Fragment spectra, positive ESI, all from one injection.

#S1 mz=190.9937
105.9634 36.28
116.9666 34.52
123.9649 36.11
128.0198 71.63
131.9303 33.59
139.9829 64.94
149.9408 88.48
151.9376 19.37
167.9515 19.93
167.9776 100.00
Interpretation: Likely inorganic or metal-containing ion. RT 1.1 min.

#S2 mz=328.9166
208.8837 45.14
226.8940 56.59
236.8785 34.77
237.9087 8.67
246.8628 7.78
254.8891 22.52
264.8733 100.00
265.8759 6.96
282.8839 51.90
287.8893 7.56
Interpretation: Likely inorganic or metal-containing ion. RT 1.2 min.

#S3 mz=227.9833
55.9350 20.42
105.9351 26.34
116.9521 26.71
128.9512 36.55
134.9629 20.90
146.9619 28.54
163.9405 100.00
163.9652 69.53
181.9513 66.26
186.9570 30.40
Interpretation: Likely inorganic or metal-containing ion. RT 1.2 min.

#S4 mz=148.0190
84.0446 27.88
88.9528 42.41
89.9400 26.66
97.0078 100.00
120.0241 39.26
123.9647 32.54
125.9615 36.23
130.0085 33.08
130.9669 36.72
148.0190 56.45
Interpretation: Losses from the precursor: H2O to 130.0085, CO to 120.0241. RT 1.2 min.

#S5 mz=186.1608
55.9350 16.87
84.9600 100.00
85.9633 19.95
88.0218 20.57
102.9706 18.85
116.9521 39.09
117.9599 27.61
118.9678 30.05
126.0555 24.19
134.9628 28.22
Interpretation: Not annotated. RT 1.2 min.

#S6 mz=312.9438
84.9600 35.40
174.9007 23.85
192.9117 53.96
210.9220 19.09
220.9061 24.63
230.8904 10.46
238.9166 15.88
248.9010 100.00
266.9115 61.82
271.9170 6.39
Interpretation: Likely inorganic or metal-containing ion. RT 1.2 min.

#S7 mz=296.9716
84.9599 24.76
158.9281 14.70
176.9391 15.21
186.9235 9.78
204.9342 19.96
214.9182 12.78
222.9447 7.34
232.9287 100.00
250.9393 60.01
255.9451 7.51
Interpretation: Likely inorganic or metal-containing ion. RT 1.3 min.

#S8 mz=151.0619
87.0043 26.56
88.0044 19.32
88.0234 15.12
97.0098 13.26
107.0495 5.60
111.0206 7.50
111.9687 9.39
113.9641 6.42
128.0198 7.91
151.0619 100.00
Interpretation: Tentative composition C5H12NO2S+. The selected precursor is its M+1 isotope peak. RT 1.3 min.

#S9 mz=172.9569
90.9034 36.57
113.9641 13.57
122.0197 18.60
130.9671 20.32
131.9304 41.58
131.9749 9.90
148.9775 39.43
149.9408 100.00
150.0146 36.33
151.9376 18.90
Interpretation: Likely inorganic or metal-containing ion. RT 1.4 min.

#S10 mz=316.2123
84.0811 4.35 [C5H10N+]
85.0650 6.67 [C5H9O+]
99.0442 4.11 [C5H7O2+]
102.0916 4.90 [C5H12NO+]
115.0393 5.69 [C5H7O3+]
159.0655 22.92 [C7H11O4+ (C9H19NO lost)]
176.0924 19.87 [C7H14NO4+ (C9H16O lost)]
216.1236 86.72 [C10H18NO4+ (C6H12O lost)]
217.1271 12.29
316.2125 100.00 [precursor]
Interpretation: [M+H]+ of C16H29NO5; best candidate, uncertain: COC(=O)CCC(=O)OCCN1C(C)(C)CC(O)CC1(C)C. RT 1.5 min.
Ranked candidates for C16H29NO5 [M+H]+: COC(=O)CCC(=O)OCCN1C(C)(C)CC(O)CC1(C)C: 0.65; C=C(CC(=O)OC)OOCCN1C(C)(C)CC(O)CC1(C)C: 0.06; COC(=O)CCC(=O)OCCN1C(C)(C)CCC(O)C1(C)C: 0.03; not listed: 0.26

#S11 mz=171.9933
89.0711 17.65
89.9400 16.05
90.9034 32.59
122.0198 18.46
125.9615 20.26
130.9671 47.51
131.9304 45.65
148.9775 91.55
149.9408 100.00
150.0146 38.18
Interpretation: Likely inorganic or metal-containing ion. RT 1.5 min.

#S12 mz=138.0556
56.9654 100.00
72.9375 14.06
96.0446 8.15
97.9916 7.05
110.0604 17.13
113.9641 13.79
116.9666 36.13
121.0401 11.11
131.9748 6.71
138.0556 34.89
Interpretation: Tentative composition C7H8NO2+. Much of the strong signal is not assigned to this ion. RT 1.5 min.

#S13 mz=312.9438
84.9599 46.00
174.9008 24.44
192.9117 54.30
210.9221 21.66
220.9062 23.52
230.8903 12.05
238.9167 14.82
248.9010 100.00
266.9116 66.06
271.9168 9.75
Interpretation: Likely inorganic or metal-containing ion. RT 1.6 min.

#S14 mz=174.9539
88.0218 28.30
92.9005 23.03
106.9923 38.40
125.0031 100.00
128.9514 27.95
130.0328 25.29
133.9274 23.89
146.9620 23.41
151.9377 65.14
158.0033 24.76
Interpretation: Unknown. RT 1.6 min.

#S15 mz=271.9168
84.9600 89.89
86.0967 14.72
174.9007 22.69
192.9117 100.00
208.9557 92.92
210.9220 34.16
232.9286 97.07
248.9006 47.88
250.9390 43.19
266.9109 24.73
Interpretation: Likely inorganic or metal-containing ion. RT 1.7 min.

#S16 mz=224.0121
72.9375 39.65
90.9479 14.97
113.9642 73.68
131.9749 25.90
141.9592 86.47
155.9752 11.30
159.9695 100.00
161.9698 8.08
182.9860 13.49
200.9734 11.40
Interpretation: Likely inorganic or metal-containing ion. RT 1.7 min.

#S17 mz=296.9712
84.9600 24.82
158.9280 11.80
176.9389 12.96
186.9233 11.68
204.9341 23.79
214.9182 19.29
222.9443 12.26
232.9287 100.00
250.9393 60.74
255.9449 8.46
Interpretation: Likely inorganic or metal-containing ion. RT 1.7 min.

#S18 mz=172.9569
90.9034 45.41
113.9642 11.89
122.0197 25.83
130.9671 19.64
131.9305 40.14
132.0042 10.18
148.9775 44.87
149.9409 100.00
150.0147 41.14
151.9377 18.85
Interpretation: Likely inorganic or metal-containing ion. RT 1.9 min.

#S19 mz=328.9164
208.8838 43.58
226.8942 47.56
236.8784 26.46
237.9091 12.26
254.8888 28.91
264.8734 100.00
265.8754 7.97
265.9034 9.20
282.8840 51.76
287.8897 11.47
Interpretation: Likely inorganic or metal-containing ion. RT 1.9 min.

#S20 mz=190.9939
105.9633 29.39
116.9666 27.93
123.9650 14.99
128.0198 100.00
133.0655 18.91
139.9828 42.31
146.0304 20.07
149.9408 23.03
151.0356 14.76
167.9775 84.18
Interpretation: Likely inorganic or metal-containing ion. RT 2.0 min.

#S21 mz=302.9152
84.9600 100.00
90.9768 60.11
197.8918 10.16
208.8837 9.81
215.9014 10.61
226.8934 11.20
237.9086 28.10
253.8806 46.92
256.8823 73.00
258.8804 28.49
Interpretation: Likely inorganic or metal-containing ion. RT 2.0 min.

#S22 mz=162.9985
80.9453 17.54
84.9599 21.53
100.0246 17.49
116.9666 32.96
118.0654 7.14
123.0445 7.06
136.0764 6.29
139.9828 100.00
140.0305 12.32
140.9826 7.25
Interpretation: Likely inorganic or metal-containing ion. RT 2.0 min.

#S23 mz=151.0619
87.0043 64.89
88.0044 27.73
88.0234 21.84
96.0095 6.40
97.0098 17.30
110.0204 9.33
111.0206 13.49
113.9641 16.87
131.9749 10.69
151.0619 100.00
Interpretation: Tentative composition C5H12NO2S+. The selected precursor is its M+1 isotope peak. RT 2.0 min.

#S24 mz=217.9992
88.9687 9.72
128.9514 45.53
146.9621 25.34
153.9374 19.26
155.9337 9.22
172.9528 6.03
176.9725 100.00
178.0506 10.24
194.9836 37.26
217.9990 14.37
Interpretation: Likely inorganic or metal-containing ion. RT 2.1 min.

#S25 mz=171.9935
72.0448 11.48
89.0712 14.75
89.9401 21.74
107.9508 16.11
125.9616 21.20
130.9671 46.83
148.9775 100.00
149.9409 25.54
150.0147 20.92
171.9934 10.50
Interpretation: Likely inorganic or metal-containing ion. RT 2.2 min.

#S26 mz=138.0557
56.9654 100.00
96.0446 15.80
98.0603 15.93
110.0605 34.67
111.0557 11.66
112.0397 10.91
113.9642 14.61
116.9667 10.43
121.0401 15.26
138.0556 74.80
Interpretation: Tentative composition C7H8NO2+. May be an in-source fragment. RT 2.3 min.

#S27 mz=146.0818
72.0812 25.29 [C4H10N+ (C2H2O3 lost)]
81.0146 25.22
83.0131 19.75 [C4H3O2+ (C2H9NO lost)]
86.0603 37.94 [C4H8NO+ (C2H4O2 lost)]
90.0198 20.94 [C2H4NO3+ (C4H8 lost)]
100.0760 58.06 [C5H10NO+ (CH2O2 lost)]
100.1124 23.93
118.0656 45.41
123.9650 100.00
128.0712 24.40 [C6H10NO2+ (H2O lost)]
Interpretation: Ion C6H12NO3+, likely [M+H]+ of C6H11NO3; structure open. RT 2.3 min.

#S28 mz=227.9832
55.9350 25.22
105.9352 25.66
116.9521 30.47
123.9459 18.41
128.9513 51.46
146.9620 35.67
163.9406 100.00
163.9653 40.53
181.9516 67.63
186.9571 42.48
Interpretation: Likely inorganic or metal-containing ion. RT 2.3 min.

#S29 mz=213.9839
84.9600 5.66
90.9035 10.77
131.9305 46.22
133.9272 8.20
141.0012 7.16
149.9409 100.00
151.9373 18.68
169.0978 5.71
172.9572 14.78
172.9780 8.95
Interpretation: Likely inorganic or metal-containing ion. RT 2.4 min.

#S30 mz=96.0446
56.0501 100.00
68.0500 10.06 [C4H6N+ (CO lost)]
69.0452 9.86
96.0446 87.74 [precursor]
Interpretation: Ion C5H6NO+, likely [M+H]+ of C5H5NO; structure open. RT 2.4 min.
Ranked candidates for C5H5NO [M+H]+: 3-hydroxypyridine, Oc1cccnc1: 0.06; 4-Pyridinol, O=c1cc[nH]cc1: 0.04; not listed: 0.90

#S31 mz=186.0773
55.9350 37.21
84.0448 40.04 [C4H6NO+ (C4H6O3 lost)]
84.9600 100.00
88.0219 61.57
116.9523 50.73
126.0557 87.16 [C6H8NO2+ (C2H4O2 lost)]
138.0557 74.27 [C7H8NO2+ (CH4O2 lost)]
144.0663 88.09 [C6H10NO3+ (C2H2O lost)]
163.9407 45.78
186.0770 46.36 [precursor]
Interpretation: Tentative composition C8H12NO4+. This scan alone may not settle the call. RT 2.5 min.

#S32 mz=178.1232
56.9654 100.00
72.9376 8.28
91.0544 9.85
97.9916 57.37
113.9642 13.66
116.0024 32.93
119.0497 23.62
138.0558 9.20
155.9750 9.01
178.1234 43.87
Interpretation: Tentative composition C11H16NO+. This spectrum alone may not be enough to confirm it. Much of the strong signal is not assigned to this ion. RT 2.7 min.

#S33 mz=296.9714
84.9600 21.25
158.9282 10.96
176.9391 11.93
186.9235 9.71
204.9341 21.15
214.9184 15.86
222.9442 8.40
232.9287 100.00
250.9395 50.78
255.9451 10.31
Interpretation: Likely inorganic or metal-containing ion. RT 2.7 min.

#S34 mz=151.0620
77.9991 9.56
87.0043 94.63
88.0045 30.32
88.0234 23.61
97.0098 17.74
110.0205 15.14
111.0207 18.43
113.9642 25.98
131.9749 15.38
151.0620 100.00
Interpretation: Tentative composition C5H12NO2S+. The selected precursor is its M+1 isotope peak. RT 2.7 min.

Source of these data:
MS platform: Q Exactive
Sample: method: blank injection; run type: blank
Title: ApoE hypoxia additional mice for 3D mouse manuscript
